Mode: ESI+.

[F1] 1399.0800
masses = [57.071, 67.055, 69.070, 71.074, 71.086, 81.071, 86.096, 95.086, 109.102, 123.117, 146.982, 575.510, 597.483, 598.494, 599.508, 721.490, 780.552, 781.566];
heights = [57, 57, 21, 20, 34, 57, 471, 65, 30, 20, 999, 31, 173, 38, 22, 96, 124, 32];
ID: By mass alone: 95.086 C7H11+, 86.096 C5H12N+, 81.071 C6H9+, 67.055 C5H7+, 57.071 C4H9+. Commonly read as 86.096 (leucine or isoleucine immonium), though other structures fit. No confident formula. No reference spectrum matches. It comes off at 7.5 min.

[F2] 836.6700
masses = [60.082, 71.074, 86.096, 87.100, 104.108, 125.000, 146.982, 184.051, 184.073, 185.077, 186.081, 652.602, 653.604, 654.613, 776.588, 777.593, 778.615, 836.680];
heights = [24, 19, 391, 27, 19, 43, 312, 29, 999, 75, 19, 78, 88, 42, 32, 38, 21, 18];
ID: Best ion formula, uncertain: C47H93N2NaO6P+. Class: Sphingolipids. The selected precursor is its M+1 isotope peak. Confidence 0.89. It comes off at 7.6 min.

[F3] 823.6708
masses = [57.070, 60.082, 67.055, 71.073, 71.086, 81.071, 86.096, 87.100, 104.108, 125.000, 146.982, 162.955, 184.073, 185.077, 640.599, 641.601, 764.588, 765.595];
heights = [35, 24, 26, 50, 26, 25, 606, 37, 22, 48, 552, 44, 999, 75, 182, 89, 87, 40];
assignment = ["", "", "", "", "", "", "C5H12N+", "", "", "", "C2H5NaO4P+", "", "", "", "", "", "C43H84NNaO6P+ (loss of C3H9N)", ""]
ID: Best ion formula, uncertain: C46H93N2NaO6P+. Confidence 0.58. It comes off at 7.6 min.

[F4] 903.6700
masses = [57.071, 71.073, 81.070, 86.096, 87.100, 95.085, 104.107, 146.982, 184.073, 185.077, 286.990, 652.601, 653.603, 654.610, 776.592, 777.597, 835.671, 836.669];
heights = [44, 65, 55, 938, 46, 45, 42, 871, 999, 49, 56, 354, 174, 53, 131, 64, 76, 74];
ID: By mass alone: 86.096 C5H12N+, 81.070 C6H9+. No confident formula. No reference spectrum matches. It comes off at 7.7 min.

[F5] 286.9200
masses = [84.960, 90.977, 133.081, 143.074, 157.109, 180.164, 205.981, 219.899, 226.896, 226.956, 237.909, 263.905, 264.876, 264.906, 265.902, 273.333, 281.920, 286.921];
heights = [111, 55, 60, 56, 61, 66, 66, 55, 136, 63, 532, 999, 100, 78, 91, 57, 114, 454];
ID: Likely inorganic or metal-containing ion. Confidence 0.80. It comes off at 8.2 min.

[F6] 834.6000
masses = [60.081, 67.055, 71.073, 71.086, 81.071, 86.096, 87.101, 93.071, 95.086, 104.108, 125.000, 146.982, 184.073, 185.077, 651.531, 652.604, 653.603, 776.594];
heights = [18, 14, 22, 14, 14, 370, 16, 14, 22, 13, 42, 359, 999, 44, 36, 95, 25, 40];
assignment = ["", "", "", "", "", "C5H12N+", "", "", "", "", "", "C2H5NaO4P+", "", "", "", "", "", ""]
ID: Best ion formula, uncertain: C46H86NNaO8P+. Class: Glycerophospholipids. Confidence 0.63. It comes off at 7.6 min.

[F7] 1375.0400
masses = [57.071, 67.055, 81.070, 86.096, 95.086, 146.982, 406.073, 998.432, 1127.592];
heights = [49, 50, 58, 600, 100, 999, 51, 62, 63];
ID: By mass alone: 95.086 C7H11+, 86.096 C5H12N+, 81.070 C6H9+, 67.055 C5H7+. Commonly read as 86.096 (leucine or isoleucine immonium), though other structures fit. No confident formula. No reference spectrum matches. It comes off at 7.4 min.

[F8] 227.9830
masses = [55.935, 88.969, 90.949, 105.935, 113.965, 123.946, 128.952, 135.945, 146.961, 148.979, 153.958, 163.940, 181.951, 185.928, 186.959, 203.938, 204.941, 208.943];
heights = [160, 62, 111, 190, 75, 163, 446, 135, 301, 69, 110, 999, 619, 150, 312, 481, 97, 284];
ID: Likely inorganic or metal-containing ion. Confidence 0.80. It comes off at 8.3 min.

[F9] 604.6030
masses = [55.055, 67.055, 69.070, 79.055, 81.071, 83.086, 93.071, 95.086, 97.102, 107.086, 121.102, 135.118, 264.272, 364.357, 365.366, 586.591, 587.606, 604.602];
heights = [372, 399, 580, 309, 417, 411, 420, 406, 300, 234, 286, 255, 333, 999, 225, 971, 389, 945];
assignment = ["C4H7+", "C5H7+", "C5H9+", "C6H7+", "C6H9+", "C6H11+", "C7H9+", "C7H11+", "C7H13+", "C8H11+", "", "", "", "C24H46NO+", "", "C40H76NO+ (loss of H2O)", "", "precursor"]
ID: Best ion formula, uncertain: C40H78NO2+. Confidence 0.55. It comes off at 7.6 min.

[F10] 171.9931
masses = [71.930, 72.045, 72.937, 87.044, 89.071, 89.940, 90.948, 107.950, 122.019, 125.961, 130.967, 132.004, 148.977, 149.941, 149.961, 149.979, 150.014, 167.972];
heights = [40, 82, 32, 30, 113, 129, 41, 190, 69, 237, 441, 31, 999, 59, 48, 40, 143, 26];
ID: Likely inorganic or metal-containing ion. Confidence 0.80. It comes off at 9.0 min.

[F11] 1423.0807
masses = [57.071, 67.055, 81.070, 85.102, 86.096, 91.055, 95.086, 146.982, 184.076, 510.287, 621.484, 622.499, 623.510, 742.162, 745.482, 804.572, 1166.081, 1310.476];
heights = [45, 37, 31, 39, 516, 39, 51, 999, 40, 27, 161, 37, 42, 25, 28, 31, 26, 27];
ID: By mass alone: 95.086 C7H11+, 86.096 C5H12N+. No confident formula. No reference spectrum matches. It comes off at 7.5 min.

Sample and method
Species: Homo sapiens
Acquired on: Q Exactive
Study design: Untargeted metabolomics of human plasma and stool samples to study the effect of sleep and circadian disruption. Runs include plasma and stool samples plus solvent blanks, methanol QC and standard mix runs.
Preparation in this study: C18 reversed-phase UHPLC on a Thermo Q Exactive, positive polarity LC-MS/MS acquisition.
Method: C18 RP-UHPLC, positive mode, Q Exactive
Material: blood plasma
Study: ONR HumanStudy
